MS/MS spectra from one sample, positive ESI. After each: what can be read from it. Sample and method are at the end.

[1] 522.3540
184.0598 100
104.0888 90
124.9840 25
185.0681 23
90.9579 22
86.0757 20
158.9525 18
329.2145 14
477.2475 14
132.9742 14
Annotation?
The ion is C26H53NO7P+. This scan alone may not settle the call. It comes off at 6.3 min.

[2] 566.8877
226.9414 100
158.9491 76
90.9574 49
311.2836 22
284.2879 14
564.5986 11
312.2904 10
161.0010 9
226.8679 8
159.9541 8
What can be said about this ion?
Likely inorganic or metal-containing ion. It comes off at 6.9 min.

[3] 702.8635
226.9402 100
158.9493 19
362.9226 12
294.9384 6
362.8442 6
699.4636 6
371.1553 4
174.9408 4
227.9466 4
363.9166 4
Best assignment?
Probably not a sample metabolite as such: salt cluster ion, C10O10F15Na6+. This scan alone may not settle the call. It comes off at 7.0 min.

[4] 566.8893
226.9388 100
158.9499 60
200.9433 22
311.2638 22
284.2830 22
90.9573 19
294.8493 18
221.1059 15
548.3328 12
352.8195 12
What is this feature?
Likely inorganic or metal-containing ion. This scan alone may not settle the call. It comes off at 6.6 min.

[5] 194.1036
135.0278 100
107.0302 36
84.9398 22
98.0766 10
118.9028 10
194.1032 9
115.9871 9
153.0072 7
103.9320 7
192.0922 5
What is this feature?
Tentative composition C8H12N5O+. This scan alone may not settle the call. Some main peaks are unassigned, so the spectrum may be mixed. It comes off at 3.7 min.

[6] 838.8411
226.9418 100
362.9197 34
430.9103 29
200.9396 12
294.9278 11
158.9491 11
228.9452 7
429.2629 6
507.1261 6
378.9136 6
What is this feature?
Probably not a sample metabolite as such: salt cluster ion, C12H8O20F6Na11+. This scan alone may not settle the call. It comes off at 6.8 min.

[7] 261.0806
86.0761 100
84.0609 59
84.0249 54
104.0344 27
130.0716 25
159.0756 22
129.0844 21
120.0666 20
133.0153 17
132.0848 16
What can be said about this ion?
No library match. Formula: undetermined. Small ions: 159.0756 C6H11N2O3+, 104.0344 C3H6NO3+. It comes off at 2.2 min.

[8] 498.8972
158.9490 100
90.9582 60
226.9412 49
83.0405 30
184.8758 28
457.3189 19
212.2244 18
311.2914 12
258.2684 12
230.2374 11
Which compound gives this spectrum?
Likely inorganic or metal-containing ion. It comes off at 6.9 min.

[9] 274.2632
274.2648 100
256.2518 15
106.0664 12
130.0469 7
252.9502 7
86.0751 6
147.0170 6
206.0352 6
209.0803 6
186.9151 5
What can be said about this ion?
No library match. Formula: undetermined. Mass differences fit H2O to 256.2518. It comes off at 4.1 min.

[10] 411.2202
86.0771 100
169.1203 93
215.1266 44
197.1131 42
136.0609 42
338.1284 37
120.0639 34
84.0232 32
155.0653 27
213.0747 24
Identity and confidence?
Tentative composition C23H28FN4O2+. This scan alone may not settle the call. Some main peaks are unassigned, so the spectrum may be mixed. It comes off at 3.0 min.

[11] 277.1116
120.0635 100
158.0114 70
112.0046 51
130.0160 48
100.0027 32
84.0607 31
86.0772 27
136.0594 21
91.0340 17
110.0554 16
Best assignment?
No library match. Formula: undetermined. It comes off at 2.1 min.

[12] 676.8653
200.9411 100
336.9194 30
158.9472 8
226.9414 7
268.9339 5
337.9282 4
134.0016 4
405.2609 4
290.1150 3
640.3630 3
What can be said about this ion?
Likely inorganic or metal-containing ion. It comes off at 7.0 min.

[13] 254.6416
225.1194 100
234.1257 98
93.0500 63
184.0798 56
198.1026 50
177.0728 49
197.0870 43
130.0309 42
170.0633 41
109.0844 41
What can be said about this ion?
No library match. Formula: undetermined. It comes off at 5.8 min.

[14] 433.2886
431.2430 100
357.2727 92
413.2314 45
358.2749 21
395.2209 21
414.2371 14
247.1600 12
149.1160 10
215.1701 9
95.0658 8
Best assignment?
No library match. Formula: undetermined. It comes off at 5.7 min.

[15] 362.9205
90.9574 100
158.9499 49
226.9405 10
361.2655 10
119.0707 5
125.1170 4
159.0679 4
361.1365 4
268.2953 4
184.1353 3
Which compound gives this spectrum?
Likely inorganic or metal-containing ion. This scan alone may not settle the call. It comes off at 6.8 min.

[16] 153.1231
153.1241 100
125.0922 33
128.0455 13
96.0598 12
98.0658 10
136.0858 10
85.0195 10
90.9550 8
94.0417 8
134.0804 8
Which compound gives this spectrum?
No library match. Formula: undetermined. Mass differences fit C2H4 to 125.0922. It comes off at 6.6 min.

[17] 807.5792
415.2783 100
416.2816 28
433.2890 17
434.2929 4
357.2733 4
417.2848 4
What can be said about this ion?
Tentative composition C48H80NaO8+. This scan alone may not settle the call. It comes off at 5.7 min.

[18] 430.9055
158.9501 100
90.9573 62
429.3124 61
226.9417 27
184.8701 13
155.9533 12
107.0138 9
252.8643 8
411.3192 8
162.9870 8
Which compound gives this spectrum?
Likely inorganic or metal-containing ion. It comes off at 6.6 min.

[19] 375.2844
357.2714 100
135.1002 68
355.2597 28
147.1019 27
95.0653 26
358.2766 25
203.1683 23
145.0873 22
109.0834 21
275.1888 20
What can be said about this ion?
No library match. Formula: undetermined. Small ions: 147.1019 C7H15O3+. It comes off at 5.6 min.

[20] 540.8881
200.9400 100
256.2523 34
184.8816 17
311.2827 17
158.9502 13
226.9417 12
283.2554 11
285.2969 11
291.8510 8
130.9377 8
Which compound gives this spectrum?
Likely inorganic or metal-containing ion. This scan alone may not settle the call. It comes off at 6.7 min.

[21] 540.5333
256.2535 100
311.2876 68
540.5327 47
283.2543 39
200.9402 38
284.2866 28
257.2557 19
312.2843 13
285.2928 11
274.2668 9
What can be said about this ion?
Tentative composition C34H70NO3+. This scan alone may not settle the call. Some main peaks are unassigned, so the spectrum may be mixed. It comes off at 6.9 min.

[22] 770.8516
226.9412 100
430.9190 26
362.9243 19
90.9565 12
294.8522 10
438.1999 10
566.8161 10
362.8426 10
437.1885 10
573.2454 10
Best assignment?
Probably not a sample metabolite as such: salt cluster ion, C11H7O18F6Na10+. This scan alone may not settle the call. It comes off at 6.7 min.

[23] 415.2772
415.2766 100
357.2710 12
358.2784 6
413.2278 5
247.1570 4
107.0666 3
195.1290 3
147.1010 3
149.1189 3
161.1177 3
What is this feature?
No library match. Formula: undetermined. Small ions: 161.1177 C8H17O3+. It comes off at 5.7 min.

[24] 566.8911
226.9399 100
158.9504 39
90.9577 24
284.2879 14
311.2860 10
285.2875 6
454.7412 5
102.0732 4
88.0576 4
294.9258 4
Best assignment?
Likely inorganic or metal-containing ion. It comes off at 6.8 min.

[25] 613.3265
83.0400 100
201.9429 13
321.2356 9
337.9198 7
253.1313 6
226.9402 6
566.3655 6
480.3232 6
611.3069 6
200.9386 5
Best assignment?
Tentative composition C34H37N12+. This scan alone may not settle the call. Some main peaks are unassigned, so the spectrum may be mixed. It comes off at 6.9 min.

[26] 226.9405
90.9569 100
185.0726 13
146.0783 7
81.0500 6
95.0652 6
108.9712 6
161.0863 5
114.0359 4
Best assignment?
Tentative composition C8HCl2N2O2+. This scan alone may not settle the call. It comes off at 6.9 min.

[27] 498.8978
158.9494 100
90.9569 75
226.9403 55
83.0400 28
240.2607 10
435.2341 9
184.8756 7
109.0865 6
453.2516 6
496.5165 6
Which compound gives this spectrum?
Likely inorganic or metal-containing ion. It comes off at 7.0 min.

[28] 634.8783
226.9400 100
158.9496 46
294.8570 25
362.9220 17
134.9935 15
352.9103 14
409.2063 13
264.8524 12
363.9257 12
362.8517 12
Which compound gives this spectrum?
Likely inorganic or metal-containing ion. This scan alone may not settle the call. It comes off at 6.7 min.

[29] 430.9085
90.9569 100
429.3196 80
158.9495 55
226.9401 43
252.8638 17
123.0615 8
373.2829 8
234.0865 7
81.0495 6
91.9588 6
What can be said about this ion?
Likely inorganic or metal-containing ion. It comes off at 6.7 min.

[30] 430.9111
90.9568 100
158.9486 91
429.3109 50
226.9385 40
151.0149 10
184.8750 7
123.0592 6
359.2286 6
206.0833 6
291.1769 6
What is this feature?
Likely inorganic or metal-containing ion. It comes off at 6.8 min.

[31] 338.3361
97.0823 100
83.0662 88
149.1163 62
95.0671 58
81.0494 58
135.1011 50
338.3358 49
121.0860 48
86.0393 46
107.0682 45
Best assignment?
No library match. Formula: undetermined. Small ions: 135.1011 C6H15O3+, 121.0860 C5H13O3+. It comes off at 6.4 min.

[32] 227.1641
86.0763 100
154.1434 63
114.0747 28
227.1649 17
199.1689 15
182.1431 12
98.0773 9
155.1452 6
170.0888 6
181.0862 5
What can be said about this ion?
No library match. Formula: undetermined. Mass differences fit CO to 199.1689, CH3NO to 182.1431. It comes off at 3.2 min.

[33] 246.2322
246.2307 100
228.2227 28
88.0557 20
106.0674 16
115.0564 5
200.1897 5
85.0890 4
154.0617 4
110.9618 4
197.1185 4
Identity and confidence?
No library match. Formula: undetermined. Mass differences fit H2O to 228.2227, C2H6O to 200.1897. It comes off at 3.5 min.

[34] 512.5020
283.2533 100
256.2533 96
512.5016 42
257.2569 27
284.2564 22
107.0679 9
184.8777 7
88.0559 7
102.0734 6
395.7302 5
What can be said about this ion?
Tentative composition C32H66NO3+. This scan alone may not settle the call. It comes off at 6.7 min.

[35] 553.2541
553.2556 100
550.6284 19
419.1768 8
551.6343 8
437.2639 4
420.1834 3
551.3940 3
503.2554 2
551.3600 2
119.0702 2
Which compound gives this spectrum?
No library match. Formula: undetermined. Small ions: 119.0702 C5H11O3+. It comes off at 6.9 min.

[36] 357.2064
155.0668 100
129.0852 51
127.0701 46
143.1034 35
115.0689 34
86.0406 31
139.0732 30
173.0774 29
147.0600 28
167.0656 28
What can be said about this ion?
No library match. Formula: undetermined. It comes off at 2.1 min.

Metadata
Mass spectrometer: maXis
Time: 72 h anaerobic incubation
Extract: methanol
Run type: medium control
Medium: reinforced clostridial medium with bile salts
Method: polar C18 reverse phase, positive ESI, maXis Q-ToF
Strain: Prevotella timonensis CRIS 5C_B1
Dataset: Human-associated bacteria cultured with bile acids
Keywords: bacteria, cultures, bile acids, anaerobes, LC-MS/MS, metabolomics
